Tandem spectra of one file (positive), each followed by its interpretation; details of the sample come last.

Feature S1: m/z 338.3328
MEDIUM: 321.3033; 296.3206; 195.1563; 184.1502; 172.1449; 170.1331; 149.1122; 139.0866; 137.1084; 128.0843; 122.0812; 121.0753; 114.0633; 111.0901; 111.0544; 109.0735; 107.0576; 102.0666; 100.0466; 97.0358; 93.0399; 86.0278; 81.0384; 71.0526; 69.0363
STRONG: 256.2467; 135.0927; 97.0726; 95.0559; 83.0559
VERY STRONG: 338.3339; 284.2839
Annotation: Precursor loses C2H2O to 296.3206. By mass alone: 102.0666 C3H8N3O+. Elutes at 6.9 min.

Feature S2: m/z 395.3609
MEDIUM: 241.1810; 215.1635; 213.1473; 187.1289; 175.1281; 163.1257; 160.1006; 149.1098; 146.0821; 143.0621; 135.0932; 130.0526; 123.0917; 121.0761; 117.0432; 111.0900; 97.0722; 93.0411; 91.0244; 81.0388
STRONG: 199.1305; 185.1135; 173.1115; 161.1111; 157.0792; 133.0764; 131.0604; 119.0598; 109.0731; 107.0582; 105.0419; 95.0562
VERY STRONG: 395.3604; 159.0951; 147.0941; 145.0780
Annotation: By mass alone: 133.0764 C8H9N2+, 131.0604 C8H7N2+, 123.0917 C7H11N2+, 121.0761 C7H9N2+. Elutes at 6.9 min.

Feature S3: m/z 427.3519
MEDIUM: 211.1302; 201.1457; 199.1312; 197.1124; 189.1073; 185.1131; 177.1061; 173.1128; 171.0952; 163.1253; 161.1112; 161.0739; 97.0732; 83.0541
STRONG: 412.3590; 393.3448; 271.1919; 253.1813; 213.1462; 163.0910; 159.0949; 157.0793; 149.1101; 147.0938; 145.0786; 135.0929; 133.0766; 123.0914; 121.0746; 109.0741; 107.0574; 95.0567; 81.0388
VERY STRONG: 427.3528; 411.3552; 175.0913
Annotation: By mass alone: 123.0914 C7H11N2+. Elutes at 6.9 min.

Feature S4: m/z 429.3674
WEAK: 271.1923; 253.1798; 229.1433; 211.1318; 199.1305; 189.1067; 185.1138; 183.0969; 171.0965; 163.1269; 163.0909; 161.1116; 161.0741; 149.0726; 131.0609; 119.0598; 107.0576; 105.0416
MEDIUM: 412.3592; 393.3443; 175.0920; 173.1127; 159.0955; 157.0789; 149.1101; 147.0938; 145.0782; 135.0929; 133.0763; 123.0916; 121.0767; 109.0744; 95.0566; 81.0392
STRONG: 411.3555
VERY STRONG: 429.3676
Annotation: Precursor loses H2O to 411.3555, 2 H2O to 393.3443. By mass alone: 133.0763 C8H9N2+, 123.0916 C7H11N2+. Elutes at 6.9 min.

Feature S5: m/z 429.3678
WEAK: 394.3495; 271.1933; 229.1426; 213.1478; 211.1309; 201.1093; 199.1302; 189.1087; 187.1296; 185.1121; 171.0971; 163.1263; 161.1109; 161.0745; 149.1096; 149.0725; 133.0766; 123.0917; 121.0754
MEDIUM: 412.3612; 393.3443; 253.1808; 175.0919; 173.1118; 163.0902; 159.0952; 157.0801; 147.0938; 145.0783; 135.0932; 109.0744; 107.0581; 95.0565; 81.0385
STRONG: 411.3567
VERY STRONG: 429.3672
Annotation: Precursor loses H2O to 411.3567. By mass alone: 123.0917 C7H11N2+. Elutes at 6.9 min.

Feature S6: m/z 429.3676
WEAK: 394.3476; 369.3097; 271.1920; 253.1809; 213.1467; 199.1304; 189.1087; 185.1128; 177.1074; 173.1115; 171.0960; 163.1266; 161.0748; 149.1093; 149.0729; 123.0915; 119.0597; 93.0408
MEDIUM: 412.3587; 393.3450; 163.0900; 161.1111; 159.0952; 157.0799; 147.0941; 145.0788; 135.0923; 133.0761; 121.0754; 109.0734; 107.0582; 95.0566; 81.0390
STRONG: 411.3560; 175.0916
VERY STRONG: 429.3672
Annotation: Precursor loses H2O to 411.3560, 2 H2O to 393.3450. By mass alone: 133.0761 C8H9N2+, 123.0915 C7H11N2+. Elutes at 7.0 min.

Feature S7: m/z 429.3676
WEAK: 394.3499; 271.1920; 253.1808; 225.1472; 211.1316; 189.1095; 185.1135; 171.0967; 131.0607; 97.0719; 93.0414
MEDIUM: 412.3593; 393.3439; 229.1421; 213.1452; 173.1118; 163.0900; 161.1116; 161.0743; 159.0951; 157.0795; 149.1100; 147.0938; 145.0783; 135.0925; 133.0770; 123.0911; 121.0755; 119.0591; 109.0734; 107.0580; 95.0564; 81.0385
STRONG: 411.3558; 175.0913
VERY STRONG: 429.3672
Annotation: Precursor loses H2O to 411.3558. By mass alone: 131.0607 C8H7N2+. Elutes at 7.0 min.

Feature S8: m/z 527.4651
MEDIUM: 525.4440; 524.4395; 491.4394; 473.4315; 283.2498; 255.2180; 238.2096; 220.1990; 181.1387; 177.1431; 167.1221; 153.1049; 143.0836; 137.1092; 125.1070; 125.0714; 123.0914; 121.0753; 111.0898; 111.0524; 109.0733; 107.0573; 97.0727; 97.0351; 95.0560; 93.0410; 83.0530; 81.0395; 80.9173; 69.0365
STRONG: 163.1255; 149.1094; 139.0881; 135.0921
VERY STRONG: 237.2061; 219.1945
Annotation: Precursor loses 3 H2O to 473.4315. By mass alone: 135.0921 C8H11N2+, 125.1070 C7H13N2+, 125.0714 C6H9N2O+, 123.0914 C7H11N2+. Elutes at 7.0 min.

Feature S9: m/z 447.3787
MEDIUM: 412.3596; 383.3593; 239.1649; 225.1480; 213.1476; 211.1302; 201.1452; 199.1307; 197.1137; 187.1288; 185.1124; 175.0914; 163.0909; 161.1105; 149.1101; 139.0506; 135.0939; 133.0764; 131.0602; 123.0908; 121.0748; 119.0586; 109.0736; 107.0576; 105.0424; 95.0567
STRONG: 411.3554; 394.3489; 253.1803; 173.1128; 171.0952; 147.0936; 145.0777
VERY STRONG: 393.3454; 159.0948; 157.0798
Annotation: Precursor loses 3 H2O to 393.3454. By mass alone: 139.0506 C6H7N2O2+, 133.0764 C8H9N2+, 131.0602 C8H7N2+. Elutes at 7.0 min.

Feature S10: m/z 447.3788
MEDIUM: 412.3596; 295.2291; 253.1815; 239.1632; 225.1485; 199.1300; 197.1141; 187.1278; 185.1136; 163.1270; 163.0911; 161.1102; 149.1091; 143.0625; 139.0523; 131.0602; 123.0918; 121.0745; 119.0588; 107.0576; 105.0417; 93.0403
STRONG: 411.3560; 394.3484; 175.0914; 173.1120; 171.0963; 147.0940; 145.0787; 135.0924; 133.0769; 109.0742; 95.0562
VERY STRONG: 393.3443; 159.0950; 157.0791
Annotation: Precursor loses 2 H2O to 411.3560. By mass alone: 131.0602 C8H7N2+, 123.0918 C7H11N2+. Elutes at 7.1 min.

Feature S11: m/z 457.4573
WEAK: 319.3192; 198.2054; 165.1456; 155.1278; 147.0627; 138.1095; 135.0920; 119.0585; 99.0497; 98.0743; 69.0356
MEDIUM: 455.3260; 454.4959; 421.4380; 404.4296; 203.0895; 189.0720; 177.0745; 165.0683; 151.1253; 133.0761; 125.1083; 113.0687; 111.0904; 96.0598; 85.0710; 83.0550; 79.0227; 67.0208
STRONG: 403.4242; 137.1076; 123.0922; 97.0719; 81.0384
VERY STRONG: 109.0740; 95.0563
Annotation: Precursor loses 3 H2O to 403.4242. By mass alone: 137.1076 C8H13N2+, 133.0761 C8H9N2+, 123.0922 C7H11N2+. Elutes at 7.2 min.

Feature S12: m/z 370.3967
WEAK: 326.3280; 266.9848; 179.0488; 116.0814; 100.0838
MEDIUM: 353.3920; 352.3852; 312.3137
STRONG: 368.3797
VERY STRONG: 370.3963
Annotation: Precursor loses H2O to 352.3852. By mass alone: 116.0814 C4H10N3O+. Elutes at 7.3 min.

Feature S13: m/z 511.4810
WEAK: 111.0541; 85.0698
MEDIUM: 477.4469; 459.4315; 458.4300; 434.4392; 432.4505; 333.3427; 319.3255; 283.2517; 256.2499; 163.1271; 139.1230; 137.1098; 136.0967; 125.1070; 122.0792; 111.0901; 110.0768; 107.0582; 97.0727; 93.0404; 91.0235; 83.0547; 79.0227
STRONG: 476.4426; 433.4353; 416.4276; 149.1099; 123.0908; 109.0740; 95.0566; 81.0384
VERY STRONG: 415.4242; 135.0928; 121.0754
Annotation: Precursor loses H2O + NH3 to 476.4426. By mass alone: 139.1230 C8H15N2+, 125.1070 C7H13N2+. Elutes at 7.4 min.

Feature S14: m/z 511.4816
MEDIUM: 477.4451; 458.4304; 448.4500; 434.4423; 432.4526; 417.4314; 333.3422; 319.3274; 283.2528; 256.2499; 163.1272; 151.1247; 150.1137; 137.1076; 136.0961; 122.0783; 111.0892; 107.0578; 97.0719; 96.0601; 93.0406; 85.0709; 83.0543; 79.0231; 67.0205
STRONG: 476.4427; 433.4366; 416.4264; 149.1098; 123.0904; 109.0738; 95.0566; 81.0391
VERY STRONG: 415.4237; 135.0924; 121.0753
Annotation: Precursor loses H2O + NH3 to 476.4427. By mass alone: 137.1076 C8H13N2+. Elutes at 7.5 min.

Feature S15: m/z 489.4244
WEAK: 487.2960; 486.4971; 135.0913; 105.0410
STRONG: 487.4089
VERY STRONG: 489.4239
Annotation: Candidate ion formulas, none certain: C31H57N2S+ (75% of fragment height). Elutes at 7.6 min.

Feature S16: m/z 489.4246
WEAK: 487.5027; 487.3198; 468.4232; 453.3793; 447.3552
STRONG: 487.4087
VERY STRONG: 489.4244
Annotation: Candidate ion formulas, none certain: C31H57N2S+ (59% of fragment height). Elutes at 7.7 min.

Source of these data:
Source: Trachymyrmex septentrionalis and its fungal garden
Acquired on: impact HD
Extract: dichloromethane:methanol 2:1
Material: fungus garden
Latitude and longitude as deposited: 34.93 N, 79.35 W
Project: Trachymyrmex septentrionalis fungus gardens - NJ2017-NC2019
Keywords: Trachymyrmex septentrionalis, Fungus garden, Fungus-growing ants
